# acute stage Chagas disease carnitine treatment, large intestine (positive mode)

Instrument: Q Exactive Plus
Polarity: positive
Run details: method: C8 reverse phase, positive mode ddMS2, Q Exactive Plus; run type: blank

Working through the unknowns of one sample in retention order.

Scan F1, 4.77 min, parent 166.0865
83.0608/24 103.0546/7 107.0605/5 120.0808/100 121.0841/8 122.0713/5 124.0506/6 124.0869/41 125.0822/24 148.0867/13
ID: Likely Phenylalanine, NC(Cc1ccccc1)C(=O)O (C9H11NO2, [M+H]+).

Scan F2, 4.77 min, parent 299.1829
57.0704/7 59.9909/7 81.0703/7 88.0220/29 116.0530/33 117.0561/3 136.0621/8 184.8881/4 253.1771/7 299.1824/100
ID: Losses from the precursor: CH2O2 to 253.1771. Fragments with one fitting formula: 136.0621 C5H6N5+, 81.0703 C6H9+, 57.0704 C4H9+. Possible markers: 136.0621 (protonated adenine). Formula: undetermined. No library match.

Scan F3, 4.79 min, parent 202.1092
72.0812/21 85.0287/45 86.0967/27 93.0451/20[C5H5N2+] 120.0557/23[C6H6N3+] 122.0713/23[C6H8N3+] 154.1590/23 161.0821/100[C8H9N4+] 200.2369/20 202.1099/44[C10H12N5+ precursor]
ID: Ion formula C10H12N5+; adduct and structure open. This scan alone may not settle the call.

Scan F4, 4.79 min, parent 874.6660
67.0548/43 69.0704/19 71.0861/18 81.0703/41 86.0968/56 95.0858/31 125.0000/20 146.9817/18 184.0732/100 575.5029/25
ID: Fragments with one fitting formula: 95.0858 C7H11+, 86.0968 C5H12N+, 81.0703 C6H9+, 71.0861 C5H11+, 69.0704 C5H9+, 67.0548 C5H7+. Formula: undetermined. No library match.

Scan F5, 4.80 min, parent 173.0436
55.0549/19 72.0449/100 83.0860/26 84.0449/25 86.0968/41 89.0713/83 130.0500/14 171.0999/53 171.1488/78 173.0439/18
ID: Best ion formula, uncertain: C6H6N4NaO+. Another ion of the same compound would help confirm this. Much of the strong signal is not assigned to this ion.

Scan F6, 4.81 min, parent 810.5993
57.0706/12[C4H9+] 67.0548/13[C5H7+] 71.0735/9 81.0704/12[C6H9+] 86.0968/56[C5H12N+] 95.0858/11[C7H11+] 124.9999/22[C2H6O4P+] 146.9817/34 184.0732/100[C5H15NO4P+] 627.5306/13
ID: Ion C46H85NO8P+, likely [M+H]+ of C46H84NO8P; structure open. Likely class: Glycerophospholipids. This scan alone may not settle the call.

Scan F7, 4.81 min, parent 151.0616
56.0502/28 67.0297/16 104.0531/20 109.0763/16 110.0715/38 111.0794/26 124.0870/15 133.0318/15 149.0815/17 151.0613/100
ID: Best ion formula, uncertain: C6H7N4O+.

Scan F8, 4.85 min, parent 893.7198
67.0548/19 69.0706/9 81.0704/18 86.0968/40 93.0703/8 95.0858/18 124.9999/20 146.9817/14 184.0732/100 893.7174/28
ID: Fragments with one fitting formula: 95.0858 C7H11+, 93.0703 C7H9+, 86.0968 C5H12N+, 81.0704 C6H9+, 69.0706 C5H9+, 67.0548 C5H7+. Formula: undetermined. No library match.

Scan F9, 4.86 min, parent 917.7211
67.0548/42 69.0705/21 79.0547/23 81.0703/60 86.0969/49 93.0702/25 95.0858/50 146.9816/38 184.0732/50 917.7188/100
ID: Fragments with one fitting formula: 95.0858 C7H11+, 93.0702 C7H9+, 86.0969 C5H12N+, 81.0703 C6H9+, 79.0547 C6H7+, 69.0705 C5H9+, 67.0548 C5H7+. Formula: undetermined. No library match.

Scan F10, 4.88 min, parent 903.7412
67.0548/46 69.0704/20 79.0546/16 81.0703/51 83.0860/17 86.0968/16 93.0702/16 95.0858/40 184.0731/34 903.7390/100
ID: Fragments with one fitting formula: 95.0858 C7H11+, 93.0702 C7H9+, 86.0968 C5H12N+, 83.0860 C6H11+, 81.0703 C6H9+, 79.0546 C6H7+, 69.0704 C5H9+, 67.0548 C5H7+. Formula: undetermined. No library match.

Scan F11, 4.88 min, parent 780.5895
57.0706/68[C4H9+] 67.0548/74[C5H7+] 71.0861/49[C5H11+] 81.0703/64[C6H9+] 86.0968/66[C5H12N+] 91.0546/53[C7H7+] 95.0859/51[C7H11+] 146.9816/52 184.0731/100[C5H15NO4P+] 361.2730/76
ID: Best ion formula, uncertain: C45H83NO7P+. This scan alone may not settle the call.

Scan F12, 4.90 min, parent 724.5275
67.0548/78[C5H7+] 69.0705/50[C5H9+] 81.0704/66[C6H9+] 91.0545/55[C7H7+] 93.0702/55[C7H9+] 95.0858/52[C7H11+] 120.9661/54 164.0081/55 361.2732/100 364.2604/50[C22H36O4+•]
ID: Ion formula C41H75NO7P+; adduct and structure open. Likely class: Glycerophospholipids.

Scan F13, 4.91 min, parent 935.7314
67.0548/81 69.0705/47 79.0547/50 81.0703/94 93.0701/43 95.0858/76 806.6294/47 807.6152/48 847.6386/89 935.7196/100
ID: Fragments with one fitting formula: 95.0858 C7H11+, 93.0701 C7H9+, 81.0703 C6H9+, 79.0547 C6H7+, 69.0705 C5H9+, 67.0548 C5H7+. Formula: undetermined. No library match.

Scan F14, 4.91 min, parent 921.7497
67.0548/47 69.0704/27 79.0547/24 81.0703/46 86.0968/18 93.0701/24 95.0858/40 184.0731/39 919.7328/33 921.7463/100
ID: Fragments with one fitting formula: 95.0858 C7H11+, 93.0701 C7H9+, 86.0968 C5H12N+, 81.0703 C6H9+, 79.0547 C6H7+, 69.0704 C5H9+, 67.0548 C5H7+. Formula: undetermined. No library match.

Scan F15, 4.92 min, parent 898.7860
67.0548/93[C5H7+] 69.0704/38[C5H9+] 79.0547/34[C6H7+] 81.0704/99[C6H9+] 93.0702/39[C7H9+] 95.0859/74[C7H11+] 599.5030/71[C39H67O4+] 600.5062/33 601.5178/100 602.5214/31
ID: Ion formula C57H104NO6+; adduct and structure open. Likely class: Glycerolipids.

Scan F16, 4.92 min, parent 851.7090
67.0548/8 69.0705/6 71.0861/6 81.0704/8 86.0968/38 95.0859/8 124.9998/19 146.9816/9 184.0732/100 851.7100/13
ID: Fragments with one fitting formula: 95.0859 C7H11+, 86.0968 C5H12N+, 81.0704 C6H9+, 71.0861 C5H11+, 69.0705 C5H9+, 67.0548 C5H7+. Formula: undetermined. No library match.

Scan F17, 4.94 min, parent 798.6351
57.0706/32[C4H9+] 71.0735/11 71.0861/24[C5H11+] 85.1016/14[C6H13+] 86.0968/60[C5H12N+] 124.9999/18[C2H6O4P+] 146.9817/21 184.0732/100[C5H15NO4P+] 739.5594/15 798.6390/10[C46H89NO7P+ precursor]
ID: Probably PC O-38:3, C46H88NO7P, as [M+H]+. This scan alone may not settle the call.

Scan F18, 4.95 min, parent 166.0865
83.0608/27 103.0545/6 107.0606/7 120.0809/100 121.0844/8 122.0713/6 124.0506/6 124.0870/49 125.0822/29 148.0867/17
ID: Likely Phenylalanine, NC(Cc1ccccc1)C(=O)O (C9H11NO2, [M+H]+).

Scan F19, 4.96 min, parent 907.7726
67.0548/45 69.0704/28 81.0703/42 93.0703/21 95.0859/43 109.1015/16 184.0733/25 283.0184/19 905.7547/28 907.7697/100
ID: Fragments with one fitting formula: 109.1015 C8H13+, 95.0859 C7H11+, 93.0703 C7H9+, 81.0703 C6H9+, 69.0704 C5H9+, 67.0548 C5H7+. Formula: undetermined. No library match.

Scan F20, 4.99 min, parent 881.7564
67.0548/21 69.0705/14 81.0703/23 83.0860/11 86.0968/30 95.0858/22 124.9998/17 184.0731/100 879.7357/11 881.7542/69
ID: Fragments with one fitting formula: 95.0858 C7H11+, 86.0968 C5H12N+, 83.0860 C6H11+, 81.0703 C6H9+, 69.0705 C5H9+, 67.0548 C5H7+. Formula: undetermined. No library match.

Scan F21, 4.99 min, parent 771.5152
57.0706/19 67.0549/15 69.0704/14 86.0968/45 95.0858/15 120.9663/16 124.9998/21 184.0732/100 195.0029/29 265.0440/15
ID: Fragments with one fitting formula: 95.0858 C7H11+, 86.0968 C5H12N+, 69.0704 C5H9+, 67.0549 C5H7+. Formula: undetermined. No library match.

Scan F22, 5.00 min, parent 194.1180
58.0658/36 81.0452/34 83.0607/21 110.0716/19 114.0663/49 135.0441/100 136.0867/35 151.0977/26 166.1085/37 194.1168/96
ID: Ion C11H16NO2+, likely [M+H]+ of C11H15NO2; structure open.

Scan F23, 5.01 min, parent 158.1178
56.0502/33[C3H6N+] 69.0704/20[C5H9+] 70.0658/18[C4H8N+] 72.0814/16[C4H10N+] 86.0969/69[C5H12N+] 87.0557/13 90.9770/100 102.0553/18[C4H8NO2+] 112.1123/94[C7H14N+] 158.1172/26[C8H16NO2+ precursor]
ID: Ion C8H16NO2+, likely [M+H]+ of C8H15NO2; structure open. Likely class: Carboxylic acids and derivatives.
Ranked candidates for C8H15NO2 [M+H]+: 2-(ethenylamino)-4-methylpentanoic acid, C=CNC(CC(C)C)C(=O)O (0.13); 2-methyl-4-(2-methylpropyl)-1,3-oxazolidin-5-one, CC(C)CC1NC(C)OC1=O (0.12); not listed (0.75)

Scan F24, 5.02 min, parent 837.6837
67.0549/20[C5H7+] 71.0735/19 81.0704/24[C6H9+] 86.0969/100[C5H12N+] 95.0859/21[C7H11+] 124.9999/18 146.9817/51[C2H5NaO4P+] 184.0733/86 778.6099/27[C44H86NNaO6P+] 837.6777/16[C47H95N2NaO6P+ precursor]
ID: Probably SM 42:1;O2, C47H95N2O6P, as [M+Na]+. Another ion of the same compound would help confirm this.

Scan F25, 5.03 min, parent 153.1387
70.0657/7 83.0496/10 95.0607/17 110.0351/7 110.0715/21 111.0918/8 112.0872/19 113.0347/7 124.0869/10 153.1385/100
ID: Best ion formula, uncertain: C9H17N2+. This scan alone may not settle the call.

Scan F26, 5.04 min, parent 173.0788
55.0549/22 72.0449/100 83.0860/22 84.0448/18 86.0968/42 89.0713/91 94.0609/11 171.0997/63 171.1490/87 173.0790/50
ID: Formula: undetermined. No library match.

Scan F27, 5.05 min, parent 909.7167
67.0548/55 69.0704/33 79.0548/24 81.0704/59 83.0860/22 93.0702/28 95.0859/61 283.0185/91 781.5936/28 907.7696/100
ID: Fragments with one fitting formula: 95.0859 C7H11+, 93.0702 C7H9+, 83.0860 C6H11+, 81.0704 C6H9+, 79.0548 C6H7+, 69.0704 C5H9+, 67.0548 C5H7+. Formula: undetermined. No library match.

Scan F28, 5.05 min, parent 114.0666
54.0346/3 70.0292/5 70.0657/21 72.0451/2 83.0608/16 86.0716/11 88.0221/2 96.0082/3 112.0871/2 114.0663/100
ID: Ion formula C4H8N3O+; adduct and structure open.

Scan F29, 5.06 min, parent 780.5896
57.0706/63[C4H9+] 67.0548/77[C5H7+] 71.0861/51[C5H11+] 81.0704/63[C6H9+] 86.0968/69[C5H12N+] 91.0546/49[C7H7+] 95.0859/50[C7H11+] 146.9817/47 184.0732/100[C5H15NO4P+] 361.2729/64
ID: Best ion formula, uncertain: C45H83NO7P+. This scan alone may not settle the call.

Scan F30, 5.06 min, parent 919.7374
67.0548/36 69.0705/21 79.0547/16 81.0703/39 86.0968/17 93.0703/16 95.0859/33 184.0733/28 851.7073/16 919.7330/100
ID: Fragments with one fitting formula: 95.0859 C7H11+, 93.0703 C7H9+, 86.0968 C5H12N+, 81.0703 C6H9+, 79.0547 C6H7+, 69.0705 C5H9+, 67.0548 C5H7+. Formula: undetermined. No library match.

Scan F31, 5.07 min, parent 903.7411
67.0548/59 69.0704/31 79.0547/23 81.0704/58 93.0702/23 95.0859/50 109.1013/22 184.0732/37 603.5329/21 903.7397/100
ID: Fragments with one fitting formula: 109.1013 C8H13+, 95.0859 C7H11+, 93.0702 C7H9+, 81.0704 C6H9+, 79.0547 C6H7+, 69.0704 C5H9+, 67.0548 C5H7+. Formula: undetermined. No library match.

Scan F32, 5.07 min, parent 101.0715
55.0549/3 56.0502/12[C3H6N+] 58.0294/3 58.0658/6[C3H8N+] 59.0610/100[C2H7N2+] 60.0451/9[C2H6NO+] 74.0606/5[C3H8NO+] 82.0655/5 99.0557/4 101.0712/5[C4H9N2O+ precursor]
ID: Ion C4H9N2O+, likely [M+H]+ of C4H8N2O; structure open.

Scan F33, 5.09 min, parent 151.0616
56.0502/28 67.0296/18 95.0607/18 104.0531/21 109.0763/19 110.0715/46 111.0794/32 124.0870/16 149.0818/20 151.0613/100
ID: Best ion formula, uncertain: C6H7N4O+.

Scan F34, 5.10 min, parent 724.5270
60.0815/52[C3H10N+] 67.0548/68[C5H7+] 79.0547/50[C6H7+] 81.0703/53[C6H9+] 91.0545/48[C7H7+] 93.0702/47[C7H9+] 95.0858/60[C7H11+] 164.0080/46[C2H8NNaO4P+] 361.2733/100[C21H38NaO3+] 685.4334/75
ID: Probably PE O-34:2, C39H76NO7P, as [M+Na]+. Another ion of the same compound would help confirm this.
